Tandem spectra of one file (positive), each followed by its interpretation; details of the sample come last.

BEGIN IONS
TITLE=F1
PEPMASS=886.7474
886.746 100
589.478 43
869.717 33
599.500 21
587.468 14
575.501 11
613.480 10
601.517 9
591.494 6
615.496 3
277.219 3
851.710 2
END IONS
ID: The ion is C55H100NO7+. Class: Glycerolipids. RT = 9.2 min.
Peak formulas, by exact mass: m/z 886.746 C55H100NO7+ precursor | m/z 869.717 C55H97O7+ loss of NH3 | m/z 851.710 C55H95O6+ loss of H2O + NH3 | m/z 615.496 C39H67O5+ | m/z 613.480 C39H65O5+ | m/z 601.517 C39H69O4+ | m/z 599.500 C39H67O4+ | m/z 587.468 C37H63O5+ | m/z 575.501 C37H67O4+ | m/z 277.219 C18H29O2+

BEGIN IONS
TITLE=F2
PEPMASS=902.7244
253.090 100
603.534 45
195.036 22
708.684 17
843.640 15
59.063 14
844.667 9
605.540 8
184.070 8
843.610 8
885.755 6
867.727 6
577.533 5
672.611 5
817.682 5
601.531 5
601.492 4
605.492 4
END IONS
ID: Tentative composition C58H96NO6+. This scan alone may not settle the call. RT = 9.0 min.
Peak formulas, by exact mass: m/z 603.534 C39H71O4+ | m/z 601.531 C43H69O+ | m/z 577.533 C41H69O+

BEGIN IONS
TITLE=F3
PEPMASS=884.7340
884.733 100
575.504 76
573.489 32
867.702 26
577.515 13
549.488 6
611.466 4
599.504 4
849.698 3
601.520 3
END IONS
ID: Tentative composition C55H98NO7+. RT = 9.7 min.
Peak formulas, by exact mass: m/z 884.733 C55H98NO7+ precursor | m/z 867.702 C55H95O7+ loss of NH3 | m/z 849.698 C55H93O6+ loss of H2O + NH3 | m/z 611.466 C39H63O5+ | m/z 599.504 C39H67O4+ | m/z 575.504 C37H67O4+ | m/z 573.489 C37H65O4+ | m/z 549.488 C35H65O4+

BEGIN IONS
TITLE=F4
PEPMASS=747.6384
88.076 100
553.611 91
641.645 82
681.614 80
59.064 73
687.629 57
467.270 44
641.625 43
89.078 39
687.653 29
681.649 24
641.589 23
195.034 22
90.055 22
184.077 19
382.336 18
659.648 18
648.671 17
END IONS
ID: A weak lead: HexCer 36:0;O2, C42H83NO8, [M+NH4]+. This scan alone may not settle the call. RT = 9.3 min.
Peak formulas, by exact mass: m/z 687.629 C40H83N2O6+ loss of C2H4O2 | m/z 681.614 C41H81N2O5+ loss of CH6O3 | m/z 641.645 C41H85O4+ | m/z 641.625 C39H81N2O4+ | m/z 641.589 C38H77N2O5+ | m/z 184.077 C12H10NO+ | m/z 90.055 C3H8NO2+ | m/z 88.076 C4H10NO+

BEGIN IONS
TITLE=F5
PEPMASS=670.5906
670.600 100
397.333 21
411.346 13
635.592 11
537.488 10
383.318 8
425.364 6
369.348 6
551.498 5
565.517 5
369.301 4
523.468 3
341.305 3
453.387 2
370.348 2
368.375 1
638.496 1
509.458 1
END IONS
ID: Tentative composition C40H80NO6+. Class: Glycerolipids. RT = 9.0 min.
Peak formulas, by exact mass: m/z 670.600 C40H80NO6+ precursor | m/z 565.517 C36H69O4+ | m/z 537.488 C34H65O4+ | m/z 509.458 C32H61O4+ | m/z 425.364 C26H49O4+ | m/z 411.346 C25H47O4+ | m/z 397.333 C24H45O4+ | m/z 383.318 C23H43O4+ | m/z 369.301 C22H41O4+ | m/z 341.305 C21H41O3+

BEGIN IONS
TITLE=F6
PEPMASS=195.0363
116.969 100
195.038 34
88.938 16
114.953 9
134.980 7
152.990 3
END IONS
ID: Likely inorganic or metal-containing ion. RT = 9.0 min

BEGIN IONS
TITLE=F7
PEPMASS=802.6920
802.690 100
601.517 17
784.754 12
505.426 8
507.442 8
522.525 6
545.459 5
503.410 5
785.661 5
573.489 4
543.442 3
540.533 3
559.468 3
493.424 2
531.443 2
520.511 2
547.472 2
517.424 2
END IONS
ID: Tentative composition C50H92NO6+. Class: Glycerolipids. RT = 9.6 min.
Peak formulas, by exact mass: m/z 802.690 C50H92NO6+ precursor | m/z 785.661 C50H89O6+ loss of NH3 | m/z 601.517 C39H69O4+ | m/z 573.489 C37H65O4+ | m/z 547.472 C35H63O4+ | m/z 545.459 C35H61O4+ | m/z 543.442 C35H59O4+ | m/z 540.533 C34H70NO3+ | m/z 531.443 C34H59O4+ | m/z 522.525 C34H68NO2+ | m/z 520.511 C34H66NO2+ | m/z 517.424 C33H57O4+ | m/z 507.442 C32H59O4+ | m/z 505.426 C32H57O4+ | m/z 503.410 C32H55O4+ | m/z 493.424 C31H57O4+

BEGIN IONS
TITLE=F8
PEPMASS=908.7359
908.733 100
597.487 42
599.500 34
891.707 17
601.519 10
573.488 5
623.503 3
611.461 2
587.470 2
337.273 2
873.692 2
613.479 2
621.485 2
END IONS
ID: Ion C57H98NO7+, likely [M+NH4]+ of C57H94O7; structure open. Class: Glycerolipids. RT = 9.5 min.
Peak formulas, by exact mass: m/z 908.733 C57H98NO7+ precursor | m/z 891.707 C57H95O7+ loss of NH3 | m/z 623.503 C41H67O4+ | m/z 601.519 C39H69O4+ | m/z 599.500 C39H67O4+ | m/z 597.487 C39H65O4+ | m/z 587.470 C37H63O5+ | m/z 573.488 C37H65O4+

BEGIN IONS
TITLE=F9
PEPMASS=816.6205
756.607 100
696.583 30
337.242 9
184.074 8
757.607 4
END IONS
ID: Tentative composition C47H88NNaO6P+. Another ion of the same compound would help confirm this. RT = 9.4 min

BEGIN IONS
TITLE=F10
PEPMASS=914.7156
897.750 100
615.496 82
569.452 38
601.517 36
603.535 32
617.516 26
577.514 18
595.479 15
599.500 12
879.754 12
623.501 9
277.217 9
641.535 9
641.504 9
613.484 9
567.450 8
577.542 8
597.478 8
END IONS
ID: Tentative composition C59H96NO6+. RT = 9.6 min.
Peak formulas, by exact mass: m/z 641.535 C45H69O2+ | m/z 623.501 C41H67O4+ | m/z 617.516 C39H69O5+ | m/z 615.496 C39H67O5+ | m/z 613.484 C39H65O5+ | m/z 603.535 C39H71O4+ | m/z 601.517 C39H69O4+ | m/z 599.500 C39H67O4+ | m/z 277.217 C18H29O2+

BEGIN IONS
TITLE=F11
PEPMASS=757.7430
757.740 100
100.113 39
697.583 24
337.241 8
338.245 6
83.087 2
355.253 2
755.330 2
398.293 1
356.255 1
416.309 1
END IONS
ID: By mass alone: 100.113 C6H14N+, 83.087 C6H11+. Formula: undetermined. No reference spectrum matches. RT = 9.3 min

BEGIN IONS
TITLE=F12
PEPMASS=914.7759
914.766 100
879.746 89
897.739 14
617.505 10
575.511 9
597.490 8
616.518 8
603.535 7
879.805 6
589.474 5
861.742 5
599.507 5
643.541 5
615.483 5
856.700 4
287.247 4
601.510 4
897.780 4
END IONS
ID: Precursor loses H2O + NH3 to 879.746. Formula: undetermined. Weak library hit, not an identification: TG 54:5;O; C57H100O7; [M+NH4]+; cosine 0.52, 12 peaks. RT = 9.2 min

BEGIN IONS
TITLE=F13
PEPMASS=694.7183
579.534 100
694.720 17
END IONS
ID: Likely inorganic or metal-containing ion. RT = 9.3 min

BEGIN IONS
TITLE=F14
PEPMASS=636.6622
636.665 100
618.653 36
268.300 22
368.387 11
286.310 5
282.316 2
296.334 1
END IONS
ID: Tentatively N-[(2S,3R)-3-hydroxyoctadecan-2-yl]tetracosanamide, CCCCCCCCCCCCCCCCCCCCCCCC(=O)NC(C)C(O)CCCCCCCCCCCCCCC or a related isomer (C42H85NO2, [M+H]+). RT = 9.3 min.
Chance of each structure for C42H85NO2 [M+H]+: N-[(2S,3R)-3-hydroxyoctadecan-2-yl]tetracosanamide, CCCCCCCCCCCCCCCCCCCCCCCC(=O)NC(C)C(O)CCCCCCCCCCCCCCC 0.53 | N-(1-hydroxyoctadecan-2-yl)tetracosanamide, CCCCCCCCCCCCCCCCCCCCCCCC(=O)NC(CO)CCCCCCCCCCCCCCCC 0.05 | other 0.42
Peak formulas, by exact mass: m/z 636.665 C42H86NO2+ precursor | m/z 618.653 C42H84NO+ loss of H2O | m/z 368.387 C24H50NO+ | m/z 286.310 C18H40NO+ | m/z 282.316 C19H40N+ | m/z 268.300 C18H38N+

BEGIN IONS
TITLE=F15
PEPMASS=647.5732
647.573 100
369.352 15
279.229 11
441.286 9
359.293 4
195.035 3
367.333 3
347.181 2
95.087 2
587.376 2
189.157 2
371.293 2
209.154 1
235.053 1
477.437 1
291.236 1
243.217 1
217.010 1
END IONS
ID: The ion is C45H75O2+. This scan alone may not settle the call. RT = 9.3 min

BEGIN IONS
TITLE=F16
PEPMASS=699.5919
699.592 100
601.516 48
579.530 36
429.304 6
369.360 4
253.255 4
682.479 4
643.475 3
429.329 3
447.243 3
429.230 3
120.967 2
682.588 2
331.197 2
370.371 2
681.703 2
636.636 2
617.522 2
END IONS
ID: Likely inorganic or metal-containing ion. RT = 9.1 min

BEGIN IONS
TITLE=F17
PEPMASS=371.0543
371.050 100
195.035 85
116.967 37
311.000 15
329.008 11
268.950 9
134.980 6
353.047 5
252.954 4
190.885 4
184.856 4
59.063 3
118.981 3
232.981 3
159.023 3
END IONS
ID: Likely metal adduct ion. RT = 9.0 min

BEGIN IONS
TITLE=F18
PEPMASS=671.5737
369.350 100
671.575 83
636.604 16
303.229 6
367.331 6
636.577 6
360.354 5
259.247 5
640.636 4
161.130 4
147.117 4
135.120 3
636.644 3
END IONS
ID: Likely the lipid CE 18:2 (C45H76O2, [M+Na]+). RT = 9.3 min.
Peak formulas, by exact mass: m/z 671.575 C45H76NaO2+ precursor | m/z 303.229 C18H32NaO2+

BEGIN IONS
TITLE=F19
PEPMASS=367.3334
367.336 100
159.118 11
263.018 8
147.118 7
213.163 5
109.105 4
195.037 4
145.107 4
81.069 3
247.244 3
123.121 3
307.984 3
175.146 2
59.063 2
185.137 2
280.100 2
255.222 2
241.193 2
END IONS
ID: Tentative composition C27H43+. RT = 9.5 min

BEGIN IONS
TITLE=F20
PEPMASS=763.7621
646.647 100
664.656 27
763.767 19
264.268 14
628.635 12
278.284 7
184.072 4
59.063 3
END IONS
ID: Ion C49H99N2O3+, likely [M+NH4]+ of C49H95NO3; structure open. RT = 9.1 min.
Peak formulas, by exact mass: m/z 763.767 C49H99N2O3+ precursor | m/z 664.656 C43H86NO3+ loss of C6H13N | m/z 646.647 C43H84NO2+ | m/z 278.284 C19H36N+ | m/z 264.268 C18H34N+

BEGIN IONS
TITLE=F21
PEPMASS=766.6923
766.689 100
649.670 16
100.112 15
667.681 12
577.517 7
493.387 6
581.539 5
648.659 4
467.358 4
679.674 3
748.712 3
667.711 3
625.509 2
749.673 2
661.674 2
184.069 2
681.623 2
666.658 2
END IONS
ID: Tentative composition C47H92NO6+. This scan alone may not settle the call. RT = 9.2 min.
Peak formulas, by exact mass: m/z 766.689 C47H92NO6+ precursor | m/z 749.673 C47H89O6+ loss of NH3 | m/z 681.623 C46H81O3+ loss of CH11NO3 | m/z 666.658 C46H84NO+ | m/z 577.517 C37H69O4+

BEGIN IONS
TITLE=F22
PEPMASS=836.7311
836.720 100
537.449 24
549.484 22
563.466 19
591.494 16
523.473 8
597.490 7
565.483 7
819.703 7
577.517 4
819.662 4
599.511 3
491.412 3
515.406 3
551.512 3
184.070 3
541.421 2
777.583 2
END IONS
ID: Ion C51H98NO7+, likely [M+NH4]+ of C51H94O7; structure open. Class: Glycerolipids. RT = 9.3 min.
Peak formulas, by exact mass: m/z 819.703 C51H95O7+ loss of NH3 | m/z 577.517 C37H69O4+ | m/z 565.483 C35H65O5+ | m/z 563.466 C35H63O5+ | m/z 549.484 C35H65O4+ | m/z 537.449 C33H61O5+ | m/z 523.473 C33H63O4+ | m/z 491.412 C31H55O4+

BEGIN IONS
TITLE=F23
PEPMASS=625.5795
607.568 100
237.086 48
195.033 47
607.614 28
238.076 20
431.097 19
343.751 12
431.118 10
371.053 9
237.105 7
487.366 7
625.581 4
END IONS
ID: Tentative composition C39H77O5+. RT = 8.9 min

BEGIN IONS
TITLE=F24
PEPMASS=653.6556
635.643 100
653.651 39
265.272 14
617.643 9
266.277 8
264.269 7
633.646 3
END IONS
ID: Ranked ion formulas (unconfirmed): C41H85N2O3+ (score 0.89, explains 57%). Top candidate: [M+H]+ of C41H84N2O3. If C41H85N2O3+: fragments: 635.643 C41H83N2O2+, 264.269 C18H34N+. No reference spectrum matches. RT = 9.0 min

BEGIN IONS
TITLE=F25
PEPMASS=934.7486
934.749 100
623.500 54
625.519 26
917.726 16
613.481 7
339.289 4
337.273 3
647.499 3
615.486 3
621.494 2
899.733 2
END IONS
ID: Ion C59H100NO7+, likely [M+NH4]+ of C59H96O7; structure open. Class: Glycerolipids. RT = 9.6 min.
Peak formulas, by exact mass: m/z 934.749 C59H100NO7+ precursor | m/z 917.726 C59H97O7+ loss of NH3 | m/z 625.519 C41H69O4+ | m/z 623.500 C41H67O4+ | m/z 621.494 C41H65O4+ | m/z 613.481 C39H65O5+ | m/z 339.289 C21H39O3+ | m/z 337.273 C21H37O3+

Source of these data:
Species: Homo sapiens
This injection: material: fasted plasma; method: positive mode QTOF; clinical group: bipolar disorder (type I)
Dataset: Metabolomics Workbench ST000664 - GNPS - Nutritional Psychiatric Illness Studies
